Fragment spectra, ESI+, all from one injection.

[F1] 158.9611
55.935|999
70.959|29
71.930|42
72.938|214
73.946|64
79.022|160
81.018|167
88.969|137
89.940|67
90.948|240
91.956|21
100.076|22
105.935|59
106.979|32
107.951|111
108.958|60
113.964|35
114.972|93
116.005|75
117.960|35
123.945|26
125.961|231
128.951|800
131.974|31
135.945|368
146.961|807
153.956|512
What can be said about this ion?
Reads as inorganic or metal-containing ion. Confidence 0.80. RT = 163 s

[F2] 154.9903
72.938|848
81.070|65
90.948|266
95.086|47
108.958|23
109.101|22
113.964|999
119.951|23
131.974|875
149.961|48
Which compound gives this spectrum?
Reads as inorganic or metal-containing ion. Confidence 0.80. RT = 164 s

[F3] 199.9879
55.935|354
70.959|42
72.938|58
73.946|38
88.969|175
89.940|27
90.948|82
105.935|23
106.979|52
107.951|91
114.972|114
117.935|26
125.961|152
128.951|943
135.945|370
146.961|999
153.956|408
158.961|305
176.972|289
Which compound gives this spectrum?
Reads as inorganic or metal-containing ion. Confidence 0.80. RT = 164 s

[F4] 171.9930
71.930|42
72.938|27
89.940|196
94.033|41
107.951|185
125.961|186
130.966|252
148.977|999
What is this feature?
Reads as inorganic or metal-containing ion. Confidence 0.80. RT = 164 s

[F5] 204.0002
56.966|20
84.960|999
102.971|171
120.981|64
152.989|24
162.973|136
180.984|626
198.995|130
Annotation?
Reads as inorganic or metal-containing ion. Confidence 0.80. RT = 165 s

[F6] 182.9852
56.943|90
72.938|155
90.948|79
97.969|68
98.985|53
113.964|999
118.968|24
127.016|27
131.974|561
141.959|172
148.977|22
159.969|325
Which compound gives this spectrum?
Reads as inorganic or metal-containing ion. Confidence 0.80. RT = 165 s

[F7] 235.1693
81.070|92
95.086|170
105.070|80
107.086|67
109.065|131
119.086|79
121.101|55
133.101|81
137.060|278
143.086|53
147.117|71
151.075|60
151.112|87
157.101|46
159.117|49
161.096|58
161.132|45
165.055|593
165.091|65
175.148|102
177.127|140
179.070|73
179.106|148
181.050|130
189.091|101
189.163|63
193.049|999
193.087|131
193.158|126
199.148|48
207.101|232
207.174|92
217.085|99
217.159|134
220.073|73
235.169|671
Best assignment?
Ion formula C15H23O2+; adduct and structure open. RT = 165 s

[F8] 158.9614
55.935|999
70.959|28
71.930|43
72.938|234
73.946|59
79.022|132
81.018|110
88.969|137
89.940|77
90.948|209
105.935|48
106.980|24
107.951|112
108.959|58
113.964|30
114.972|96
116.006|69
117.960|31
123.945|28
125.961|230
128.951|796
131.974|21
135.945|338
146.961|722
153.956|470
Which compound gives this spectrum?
Reads as inorganic or metal-containing ion. Confidence 0.80. RT = 166 s

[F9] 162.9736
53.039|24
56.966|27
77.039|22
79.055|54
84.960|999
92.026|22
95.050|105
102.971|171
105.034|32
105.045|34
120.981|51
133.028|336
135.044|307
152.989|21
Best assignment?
Reads as calcium adduct ion (CaC3H7O3S+). Confidence 0.60. RT = 166 s

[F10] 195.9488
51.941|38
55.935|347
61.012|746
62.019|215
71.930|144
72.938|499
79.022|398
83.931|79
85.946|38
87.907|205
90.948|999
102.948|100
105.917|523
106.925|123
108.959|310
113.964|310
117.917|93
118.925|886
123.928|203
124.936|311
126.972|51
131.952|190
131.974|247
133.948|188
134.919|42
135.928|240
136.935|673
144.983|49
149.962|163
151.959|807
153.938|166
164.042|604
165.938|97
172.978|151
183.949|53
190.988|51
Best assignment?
Reads as inorganic or metal-containing ion. Confidence 0.80. RT = 166 s

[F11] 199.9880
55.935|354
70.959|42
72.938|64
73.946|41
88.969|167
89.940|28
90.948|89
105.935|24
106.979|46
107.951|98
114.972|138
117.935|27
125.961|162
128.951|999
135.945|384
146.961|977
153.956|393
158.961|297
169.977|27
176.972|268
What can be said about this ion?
Reads as inorganic or metal-containing ion. Confidence 0.80. RT = 166 s

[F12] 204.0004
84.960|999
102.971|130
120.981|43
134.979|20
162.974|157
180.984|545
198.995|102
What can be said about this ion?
Reads as inorganic or metal-containing ion. Confidence 0.80. RT = 167 s

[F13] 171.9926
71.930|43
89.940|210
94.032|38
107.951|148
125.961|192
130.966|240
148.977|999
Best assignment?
Reads as inorganic or metal-containing ion. Confidence 0.80. RT = 168 s

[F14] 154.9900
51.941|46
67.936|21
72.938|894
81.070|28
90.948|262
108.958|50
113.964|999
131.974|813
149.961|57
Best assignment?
Reads as inorganic or metal-containing ion. Confidence 0.80. RT = 168 s

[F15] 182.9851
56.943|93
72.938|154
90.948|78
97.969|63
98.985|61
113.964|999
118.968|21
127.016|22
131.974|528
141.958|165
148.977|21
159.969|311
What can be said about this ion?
Reads as inorganic or metal-containing ion. Confidence 0.80. RT = 168 s

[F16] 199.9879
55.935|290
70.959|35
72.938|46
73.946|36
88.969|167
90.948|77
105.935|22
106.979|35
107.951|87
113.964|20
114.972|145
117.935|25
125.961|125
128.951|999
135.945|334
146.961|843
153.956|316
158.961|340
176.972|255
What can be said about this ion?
Reads as inorganic or metal-containing ion. Confidence 0.80. RT = 169 s

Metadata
Organism or sample type: Eucalyptus camaldulensis
MS platform: Q Exactive
Study design: A toy ecometabolomics dataset of leaf extracts from many tropical plant species, each species sampled once or twice. It was built for a workshop on synthesising plant metabolomics with biodiversity and ecology. There is no treatment contrast.
Material: leaves
Method: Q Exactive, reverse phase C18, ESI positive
Extract: ethyl acetate (100%)
Dataset: sdiv ecometabolomics toydataset
Keywords: ecometabolomics
